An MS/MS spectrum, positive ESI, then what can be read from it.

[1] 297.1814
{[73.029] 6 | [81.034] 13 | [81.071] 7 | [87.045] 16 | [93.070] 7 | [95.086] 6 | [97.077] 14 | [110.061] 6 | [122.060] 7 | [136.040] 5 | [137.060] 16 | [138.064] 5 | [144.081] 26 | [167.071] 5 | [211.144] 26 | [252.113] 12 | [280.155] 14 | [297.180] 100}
Losses from the precursor: NH3 to 280.155. Small ions: 136.040 C7H6NO2+, 110.061 C6H8NO+, 97.077 C5H9N2+, 95.086 C7H11+, 93.070 C7H9+, 87.045 C4H7O2+, 81.071 C6H9+, 81.034 C5H5O+. No formula scored well. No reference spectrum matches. RT 8.2 min.

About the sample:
Species: Cyrtopodium glutiniferum
Acquired on: Q Exactive Plus
Preparation in this study: Orchid extracts analysed on a Q Exactive Plus mass spectrometer.
Study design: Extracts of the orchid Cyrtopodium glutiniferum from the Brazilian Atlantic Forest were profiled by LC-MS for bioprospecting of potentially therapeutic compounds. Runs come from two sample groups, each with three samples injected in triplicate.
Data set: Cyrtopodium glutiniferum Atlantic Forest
